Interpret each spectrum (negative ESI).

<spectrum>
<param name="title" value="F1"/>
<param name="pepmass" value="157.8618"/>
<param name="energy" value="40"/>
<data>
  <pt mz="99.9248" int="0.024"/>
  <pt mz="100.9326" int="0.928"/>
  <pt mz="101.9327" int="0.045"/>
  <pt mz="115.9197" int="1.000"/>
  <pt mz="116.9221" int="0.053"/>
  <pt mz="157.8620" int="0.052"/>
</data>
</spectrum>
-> Reads as inorganic or metal-containing ion. (p = 0.80). Elutes at 6.4 min.

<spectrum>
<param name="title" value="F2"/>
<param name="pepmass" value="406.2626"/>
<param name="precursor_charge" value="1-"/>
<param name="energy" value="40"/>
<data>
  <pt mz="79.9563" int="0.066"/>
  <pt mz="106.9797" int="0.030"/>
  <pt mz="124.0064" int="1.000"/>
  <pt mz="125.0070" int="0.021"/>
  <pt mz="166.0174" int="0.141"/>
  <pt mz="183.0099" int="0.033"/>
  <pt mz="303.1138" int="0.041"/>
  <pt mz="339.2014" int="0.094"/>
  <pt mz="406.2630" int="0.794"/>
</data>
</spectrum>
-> Candidate ion formulas, none certain: C20H40NO5S- 0.52; C22H37N3O2P- 0.13. The first would be C20H41NO5S as [M-H]-. Assuming C20H40NO5S-: fragment formulas: 166.0174 C4H8NO4S-, 124.0064 C2H6NO3S-. Elutes at 6.4 min.

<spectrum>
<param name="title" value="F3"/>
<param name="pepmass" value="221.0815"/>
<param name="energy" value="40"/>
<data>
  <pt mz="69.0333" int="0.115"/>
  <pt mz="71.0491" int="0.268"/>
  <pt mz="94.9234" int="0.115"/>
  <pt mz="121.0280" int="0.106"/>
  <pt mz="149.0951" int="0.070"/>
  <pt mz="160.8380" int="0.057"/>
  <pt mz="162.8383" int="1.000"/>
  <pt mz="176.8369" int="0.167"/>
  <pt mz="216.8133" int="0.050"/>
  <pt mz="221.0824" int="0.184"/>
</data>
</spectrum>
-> The ion is C12H13O4-. Much of the strong signal is not assigned to this ion. Elutes at 6.4 min.

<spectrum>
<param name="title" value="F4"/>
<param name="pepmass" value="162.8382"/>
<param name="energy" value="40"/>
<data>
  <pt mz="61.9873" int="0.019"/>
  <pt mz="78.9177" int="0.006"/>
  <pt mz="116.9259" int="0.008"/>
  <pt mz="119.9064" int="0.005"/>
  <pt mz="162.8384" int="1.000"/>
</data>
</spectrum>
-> Reads as inorganic or metal-containing ion. (p = 0.80). Elutes at 6.4 min.

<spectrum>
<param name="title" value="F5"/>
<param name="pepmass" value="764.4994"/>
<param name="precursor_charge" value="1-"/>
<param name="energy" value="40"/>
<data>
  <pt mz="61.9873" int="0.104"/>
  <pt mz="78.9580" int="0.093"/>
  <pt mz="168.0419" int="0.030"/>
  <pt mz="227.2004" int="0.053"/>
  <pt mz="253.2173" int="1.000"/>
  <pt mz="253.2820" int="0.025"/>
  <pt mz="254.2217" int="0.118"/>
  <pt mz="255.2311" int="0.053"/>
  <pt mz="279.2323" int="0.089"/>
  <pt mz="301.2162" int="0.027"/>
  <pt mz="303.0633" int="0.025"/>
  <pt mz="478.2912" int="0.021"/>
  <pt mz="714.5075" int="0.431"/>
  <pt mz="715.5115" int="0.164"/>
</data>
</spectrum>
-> Best ion formula, uncertain: C40H76ClNO8P-. Elutes at 6.4 min.

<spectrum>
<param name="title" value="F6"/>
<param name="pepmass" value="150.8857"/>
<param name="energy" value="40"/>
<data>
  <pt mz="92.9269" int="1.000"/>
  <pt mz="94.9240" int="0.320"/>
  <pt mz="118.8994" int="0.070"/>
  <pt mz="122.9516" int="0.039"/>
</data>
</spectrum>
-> Reads as inorganic or metal-containing ion. (p = 0.80). Elutes at 6.4 min.

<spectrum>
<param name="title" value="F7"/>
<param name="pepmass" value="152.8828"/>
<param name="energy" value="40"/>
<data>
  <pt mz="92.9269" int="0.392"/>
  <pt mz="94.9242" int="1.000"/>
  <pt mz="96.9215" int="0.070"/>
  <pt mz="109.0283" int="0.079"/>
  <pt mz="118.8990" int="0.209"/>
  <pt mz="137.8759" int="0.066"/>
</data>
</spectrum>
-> Reads as inorganic or metal-containing ion. (p = 0.80). Elutes at 6.4 min.

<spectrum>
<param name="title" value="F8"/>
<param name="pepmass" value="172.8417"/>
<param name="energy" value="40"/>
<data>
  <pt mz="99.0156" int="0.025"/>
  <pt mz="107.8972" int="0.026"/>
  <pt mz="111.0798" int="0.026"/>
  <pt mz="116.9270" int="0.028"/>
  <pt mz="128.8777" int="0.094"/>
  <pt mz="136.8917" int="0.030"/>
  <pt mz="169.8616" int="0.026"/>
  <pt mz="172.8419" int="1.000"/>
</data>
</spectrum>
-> Reads as inorganic or metal-containing ion. A better scan would help confirm this. (p = 0.78). Elutes at 6.4 min.

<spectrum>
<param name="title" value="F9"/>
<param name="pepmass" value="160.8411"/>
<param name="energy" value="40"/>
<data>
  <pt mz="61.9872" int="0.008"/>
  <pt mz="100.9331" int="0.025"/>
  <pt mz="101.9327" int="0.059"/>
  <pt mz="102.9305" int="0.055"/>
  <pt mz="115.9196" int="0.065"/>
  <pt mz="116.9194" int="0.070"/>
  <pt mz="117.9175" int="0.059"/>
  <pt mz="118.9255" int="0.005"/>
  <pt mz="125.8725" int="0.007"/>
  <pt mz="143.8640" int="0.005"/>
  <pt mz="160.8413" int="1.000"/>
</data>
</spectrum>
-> Reads as inorganic or metal-containing ion. (p = 0.80). Elutes at 6.4 min.

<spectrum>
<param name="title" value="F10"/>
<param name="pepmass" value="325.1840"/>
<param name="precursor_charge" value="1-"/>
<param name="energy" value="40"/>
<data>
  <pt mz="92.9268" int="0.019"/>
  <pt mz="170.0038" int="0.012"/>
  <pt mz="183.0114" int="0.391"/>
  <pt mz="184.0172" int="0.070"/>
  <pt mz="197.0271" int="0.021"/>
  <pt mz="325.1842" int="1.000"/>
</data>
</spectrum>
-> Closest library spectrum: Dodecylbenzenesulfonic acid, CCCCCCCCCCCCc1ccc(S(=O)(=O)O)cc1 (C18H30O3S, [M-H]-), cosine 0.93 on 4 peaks; too weak to name it. Candidate ion formulas, none certain: C18H29O3S- 0.51. The first would be C18H30O3S as [M-H]-. Assuming C18H29O3S-: peaks explained: 197.0271 C9H9O3S-, 183.0114 C8H7O3S-. Elutes at 6.4 min.

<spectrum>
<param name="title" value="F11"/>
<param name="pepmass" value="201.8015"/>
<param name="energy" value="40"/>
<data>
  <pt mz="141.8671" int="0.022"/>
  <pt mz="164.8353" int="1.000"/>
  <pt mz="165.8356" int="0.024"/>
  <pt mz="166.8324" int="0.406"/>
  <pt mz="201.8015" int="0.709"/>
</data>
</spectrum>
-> Reads as inorganic or metal-containing ion. (p = 0.80). Elutes at 6.4 min.

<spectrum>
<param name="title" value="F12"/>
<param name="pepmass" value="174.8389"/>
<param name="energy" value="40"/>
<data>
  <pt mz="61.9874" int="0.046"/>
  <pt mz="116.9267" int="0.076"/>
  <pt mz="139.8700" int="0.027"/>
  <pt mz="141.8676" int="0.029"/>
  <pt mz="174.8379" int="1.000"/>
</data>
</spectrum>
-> Reads as inorganic or metal-containing ion. (p = 0.80). Elutes at 6.4 min.

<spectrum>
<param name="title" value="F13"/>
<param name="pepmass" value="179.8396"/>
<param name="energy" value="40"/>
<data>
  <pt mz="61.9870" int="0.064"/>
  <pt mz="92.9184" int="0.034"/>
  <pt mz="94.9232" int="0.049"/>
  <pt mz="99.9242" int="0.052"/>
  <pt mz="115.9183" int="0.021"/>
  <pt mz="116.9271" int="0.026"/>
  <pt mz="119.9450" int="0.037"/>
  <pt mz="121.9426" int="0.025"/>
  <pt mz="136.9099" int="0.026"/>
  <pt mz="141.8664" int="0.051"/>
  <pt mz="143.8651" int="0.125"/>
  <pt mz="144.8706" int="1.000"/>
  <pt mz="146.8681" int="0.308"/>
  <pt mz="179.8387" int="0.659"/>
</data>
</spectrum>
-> Reads as inorganic or metal-containing ion. (p = 0.80). Elutes at 6.4 min.

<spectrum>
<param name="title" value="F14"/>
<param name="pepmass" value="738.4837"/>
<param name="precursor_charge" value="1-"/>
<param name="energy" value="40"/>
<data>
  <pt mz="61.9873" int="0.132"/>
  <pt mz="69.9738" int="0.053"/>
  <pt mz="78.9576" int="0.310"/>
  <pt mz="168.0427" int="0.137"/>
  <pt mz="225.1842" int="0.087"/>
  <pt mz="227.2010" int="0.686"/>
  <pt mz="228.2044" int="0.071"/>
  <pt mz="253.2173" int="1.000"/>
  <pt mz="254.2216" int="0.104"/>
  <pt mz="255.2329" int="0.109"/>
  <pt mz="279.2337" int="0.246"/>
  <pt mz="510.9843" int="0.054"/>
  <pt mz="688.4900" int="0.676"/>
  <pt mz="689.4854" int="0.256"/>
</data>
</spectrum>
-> Best ion formula, uncertain: C38H74ClNO8P-. Elutes at 6.4 min.

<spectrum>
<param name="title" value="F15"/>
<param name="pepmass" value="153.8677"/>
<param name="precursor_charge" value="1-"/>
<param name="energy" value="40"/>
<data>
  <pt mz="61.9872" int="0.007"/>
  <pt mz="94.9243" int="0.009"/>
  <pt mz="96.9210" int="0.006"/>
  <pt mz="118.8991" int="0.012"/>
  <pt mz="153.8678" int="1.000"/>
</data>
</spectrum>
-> Reads as inorganic or metal-containing ion. (p = 0.80). Elutes at 6.4 min.

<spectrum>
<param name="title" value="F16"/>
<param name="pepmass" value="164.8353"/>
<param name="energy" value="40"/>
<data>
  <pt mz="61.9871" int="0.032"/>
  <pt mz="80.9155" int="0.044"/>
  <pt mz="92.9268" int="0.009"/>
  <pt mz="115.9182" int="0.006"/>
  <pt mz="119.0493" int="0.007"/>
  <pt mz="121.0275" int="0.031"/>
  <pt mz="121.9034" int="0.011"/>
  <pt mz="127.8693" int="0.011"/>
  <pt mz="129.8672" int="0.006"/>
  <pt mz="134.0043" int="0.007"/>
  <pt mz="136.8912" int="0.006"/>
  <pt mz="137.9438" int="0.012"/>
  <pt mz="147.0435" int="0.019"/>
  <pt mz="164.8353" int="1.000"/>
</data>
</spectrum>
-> Reads as inorganic or metal-containing ion. (p = 0.80). Elutes at 6.4 min.

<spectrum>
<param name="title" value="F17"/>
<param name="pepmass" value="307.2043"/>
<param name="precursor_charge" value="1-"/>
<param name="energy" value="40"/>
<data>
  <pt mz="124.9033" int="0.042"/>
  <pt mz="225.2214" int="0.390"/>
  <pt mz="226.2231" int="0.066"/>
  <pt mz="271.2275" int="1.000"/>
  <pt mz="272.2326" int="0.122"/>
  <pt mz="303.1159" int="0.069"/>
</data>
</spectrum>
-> The ion is C16H32ClO3-. Another ion of the same compound would help confirm this. Elutes at 6.4 min.

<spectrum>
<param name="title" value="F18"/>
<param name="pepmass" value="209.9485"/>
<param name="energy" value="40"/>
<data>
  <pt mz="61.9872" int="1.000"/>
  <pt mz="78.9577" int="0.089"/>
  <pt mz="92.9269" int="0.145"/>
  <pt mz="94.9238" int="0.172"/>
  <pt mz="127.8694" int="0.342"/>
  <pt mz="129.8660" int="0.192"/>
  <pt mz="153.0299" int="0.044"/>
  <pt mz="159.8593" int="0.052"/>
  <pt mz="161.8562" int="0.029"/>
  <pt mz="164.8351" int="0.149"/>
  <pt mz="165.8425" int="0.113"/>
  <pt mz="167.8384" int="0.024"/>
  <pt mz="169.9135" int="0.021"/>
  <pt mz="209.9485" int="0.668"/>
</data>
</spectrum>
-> Reads as inorganic or metal-containing ion. (p = 0.80). Elutes at 6.4 min.

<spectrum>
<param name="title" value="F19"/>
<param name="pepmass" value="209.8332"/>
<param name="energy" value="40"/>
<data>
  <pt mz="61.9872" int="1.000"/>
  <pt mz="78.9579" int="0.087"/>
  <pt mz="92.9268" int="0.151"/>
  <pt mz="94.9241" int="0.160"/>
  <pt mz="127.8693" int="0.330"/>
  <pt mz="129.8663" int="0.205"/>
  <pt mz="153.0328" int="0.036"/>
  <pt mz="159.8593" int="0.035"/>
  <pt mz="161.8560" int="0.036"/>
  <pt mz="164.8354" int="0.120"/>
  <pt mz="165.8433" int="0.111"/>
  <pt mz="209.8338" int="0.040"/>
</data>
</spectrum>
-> Reads as inorganic or metal-containing ion. (p = 0.80) The spectrum may be mixed. Elutes at 6.4 min.

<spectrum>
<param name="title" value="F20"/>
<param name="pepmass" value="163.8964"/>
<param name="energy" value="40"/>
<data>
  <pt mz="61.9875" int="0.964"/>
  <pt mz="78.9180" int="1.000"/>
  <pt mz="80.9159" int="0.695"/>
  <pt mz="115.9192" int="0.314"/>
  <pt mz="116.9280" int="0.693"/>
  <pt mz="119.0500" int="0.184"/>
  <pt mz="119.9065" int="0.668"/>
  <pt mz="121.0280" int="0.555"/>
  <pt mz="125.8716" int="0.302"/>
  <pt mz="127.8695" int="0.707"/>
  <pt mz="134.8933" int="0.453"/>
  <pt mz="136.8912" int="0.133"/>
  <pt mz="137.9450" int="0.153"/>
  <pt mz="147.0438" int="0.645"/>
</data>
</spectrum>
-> Reads as inorganic or metal-containing ion. (p = 0.80). Elutes at 6.4 min.

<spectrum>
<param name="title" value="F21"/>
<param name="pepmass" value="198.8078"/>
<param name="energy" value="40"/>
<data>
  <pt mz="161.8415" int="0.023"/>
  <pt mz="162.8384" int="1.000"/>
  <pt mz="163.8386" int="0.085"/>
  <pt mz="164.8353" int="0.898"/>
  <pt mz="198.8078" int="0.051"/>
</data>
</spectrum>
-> Reads as inorganic or metal-containing ion. (p = 0.80). Elutes at 6.4 min.

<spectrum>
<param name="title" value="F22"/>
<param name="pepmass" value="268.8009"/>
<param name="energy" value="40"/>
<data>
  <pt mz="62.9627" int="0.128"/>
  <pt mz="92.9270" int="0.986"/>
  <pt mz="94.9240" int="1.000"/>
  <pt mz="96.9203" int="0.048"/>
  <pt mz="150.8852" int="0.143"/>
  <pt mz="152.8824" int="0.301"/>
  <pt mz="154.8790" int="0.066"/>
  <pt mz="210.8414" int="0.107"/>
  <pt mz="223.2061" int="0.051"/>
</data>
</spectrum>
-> Reads as inorganic or metal-containing ion. (p = 0.80). Elutes at 6.4 min.

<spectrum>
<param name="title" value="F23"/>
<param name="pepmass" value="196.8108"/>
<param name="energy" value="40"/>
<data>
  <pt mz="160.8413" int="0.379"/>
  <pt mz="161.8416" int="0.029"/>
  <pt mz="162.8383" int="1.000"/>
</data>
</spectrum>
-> Reads as inorganic or metal-containing ion. (p = 0.80). Elutes at 6.4 min.

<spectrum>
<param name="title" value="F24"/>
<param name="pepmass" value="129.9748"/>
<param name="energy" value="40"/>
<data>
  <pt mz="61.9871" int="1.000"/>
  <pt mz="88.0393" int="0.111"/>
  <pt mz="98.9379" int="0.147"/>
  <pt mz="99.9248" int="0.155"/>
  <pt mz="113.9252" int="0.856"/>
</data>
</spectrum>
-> Reads as inorganic or metal-containing ion. (p = 0.80). Elutes at 6.4 min.

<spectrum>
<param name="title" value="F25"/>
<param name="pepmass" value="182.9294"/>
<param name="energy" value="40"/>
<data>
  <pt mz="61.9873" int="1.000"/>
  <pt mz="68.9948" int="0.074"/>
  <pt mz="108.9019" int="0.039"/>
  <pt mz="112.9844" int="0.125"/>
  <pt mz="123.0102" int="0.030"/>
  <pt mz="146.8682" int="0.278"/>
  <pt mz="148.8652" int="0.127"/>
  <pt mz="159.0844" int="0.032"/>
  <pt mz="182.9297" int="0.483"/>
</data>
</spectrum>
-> Reads as inorganic or metal-containing ion. (p = 0.80). Elutes at 6.4 min.

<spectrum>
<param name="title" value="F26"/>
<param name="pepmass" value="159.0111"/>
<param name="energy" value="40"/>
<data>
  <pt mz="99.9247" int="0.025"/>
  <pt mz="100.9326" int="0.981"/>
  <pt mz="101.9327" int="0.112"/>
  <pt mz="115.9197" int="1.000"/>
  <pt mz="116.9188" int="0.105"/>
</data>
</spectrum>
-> Reads as inorganic or metal-containing ion. (p = 0.80) The spectrum may be mixed. Elutes at 6.4 min.

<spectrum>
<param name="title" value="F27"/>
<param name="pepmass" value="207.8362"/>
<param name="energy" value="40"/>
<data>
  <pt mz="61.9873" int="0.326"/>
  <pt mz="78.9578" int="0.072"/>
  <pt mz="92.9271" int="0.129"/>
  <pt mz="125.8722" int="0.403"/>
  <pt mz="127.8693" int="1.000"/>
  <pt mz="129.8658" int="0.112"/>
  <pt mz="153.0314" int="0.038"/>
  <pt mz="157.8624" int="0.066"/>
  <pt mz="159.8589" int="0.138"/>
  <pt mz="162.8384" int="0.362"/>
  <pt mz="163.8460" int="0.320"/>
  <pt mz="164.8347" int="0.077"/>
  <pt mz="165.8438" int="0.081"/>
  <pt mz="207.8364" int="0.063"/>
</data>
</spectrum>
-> Reads as inorganic or metal-containing ion. (p = 0.80). Elutes at 6.4 min.

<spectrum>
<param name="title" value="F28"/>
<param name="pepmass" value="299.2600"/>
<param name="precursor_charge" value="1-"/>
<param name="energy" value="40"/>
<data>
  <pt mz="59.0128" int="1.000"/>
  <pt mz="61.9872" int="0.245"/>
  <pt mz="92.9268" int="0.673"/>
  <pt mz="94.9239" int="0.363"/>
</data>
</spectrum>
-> The ion is C18H35O3-. Much of the strong signal is not assigned to this ion. Elutes at 6.5 min.

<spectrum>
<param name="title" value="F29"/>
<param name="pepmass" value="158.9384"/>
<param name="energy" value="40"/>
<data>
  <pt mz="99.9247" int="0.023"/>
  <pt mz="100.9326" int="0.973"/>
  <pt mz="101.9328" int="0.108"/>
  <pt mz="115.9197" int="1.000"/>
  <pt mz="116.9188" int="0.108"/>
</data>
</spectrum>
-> Reads as inorganic or metal-containing ion. (p = 0.80) The spectrum may be mixed. Elutes at 6.5 min.

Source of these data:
Source: Homo sapiens
Mass spectrometer: Thermo Orbitrap Exploris 120
Sample: method: negative ion mode, C18; material: whole blood; chromatography: Reversed phase; ACQUITY UPLC BEH C18 (100 x 2.1mm,1.7um)
Project: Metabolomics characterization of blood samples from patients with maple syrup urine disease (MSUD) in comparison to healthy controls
